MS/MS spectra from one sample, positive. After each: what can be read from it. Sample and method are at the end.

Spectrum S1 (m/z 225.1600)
- 225.1598 1.00 "C12H21N2O2+ (precursor)"
- 180.1380 0.49 "C11H18NO+ (CH3NO lost)"
- 96.0807 0.43 "C6H10N+"
- 84.0808 0.43 "C5H10N+"
- 130.0864 0.13 "C6H12NO2+ (C6H9N lost)"
- 181.9102 0.08
-> Tentatively 2-amino-6-(2,5-dimethylpyrrol-1-yl)hexanoic acid, Cc1ccc(C)n1CCCCC(N)C(=O)O (C12H20N2O2, [M+H]+). Elutes at 150 s.
Structure candidates for C12H20N2O2 [M+H]+, most likely first: 2-amino-6-(2,5-dimethylpyrrol-1-yl)hexanoic acid, Cc1ccc(C)n1CCCCC(N)C(=O)O (0.69) | something else (0.31)

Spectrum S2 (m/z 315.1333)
- 85.0283 1.00 "C4H5O2+"
- 315.1336 0.31 "C17H19N2O4+ (precursor)"
- 60.0811 0.08 "C3H10N+"
- 86.0316 0.08
- 196.1678 0.06
- 211.9829 0.06
- 179.9849 0.05
- 153.1263 0.05
- 184.0536 0.05
- 54.9254 0.05
-> The ion is C17H19N2O4+. A better scan would help confirm this. Elutes at 260 s.
Structure candidates for C17H18N2O4 [M+H]+, most likely first: C=CC1=C(C)C(=O)NC1=Cc1[nH]c(C=O)c(CCC(=O)O)c1C (0.10) | C=CC1=C(C)C(=Cc2[nH]c(C=O)c(CCC(=O)O)c2C)NC1=O (0.09) | something else (0.81)

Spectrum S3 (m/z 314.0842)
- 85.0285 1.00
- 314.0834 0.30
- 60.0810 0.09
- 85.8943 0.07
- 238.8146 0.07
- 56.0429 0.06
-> Fragments with one fitting formula: 85.0285 C4H5O2+, 60.0810 C3H10N+. Often a marker: 85.0285 (the acylcarnitine marker); isomers are possible. Ranked ion formulas (unconfirmed): C17H16NO3S+, score 0.75; C11H17NNaO8+, score 0.19. Top candidate: [M+H]+ of C17H15NO3S. Elutes at 268 s.

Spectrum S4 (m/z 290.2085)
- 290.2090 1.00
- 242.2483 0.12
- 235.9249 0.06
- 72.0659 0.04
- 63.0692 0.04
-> The ion is C16H29NNaO2+. Another ion of the same compound would help confirm this. Elutes at 317 s.

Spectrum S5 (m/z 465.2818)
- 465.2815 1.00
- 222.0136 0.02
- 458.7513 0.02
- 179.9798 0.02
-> Tentative composition C24H42NaO7+. Another ion of the same compound would help confirm this. Elutes at 360 s.

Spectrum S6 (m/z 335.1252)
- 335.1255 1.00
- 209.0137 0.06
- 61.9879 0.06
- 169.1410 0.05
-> Tentative composition C19H20NaO4+. A better scan would help confirm this. Elutes at 402 s.

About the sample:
Organism: Homo sapiens
Mass spectrometer: Q Exactive
This injection: extract: methanol-water (4:1); material: blood plasma; sampling clock time: 17:20; clinical group: sleep deprivation; method: C18 positive mode Q Exactive; time: Visit2
Study: ONR Primary - Human-Plasma
Tags: GNPS, metabolomics, sleep, humans
Repository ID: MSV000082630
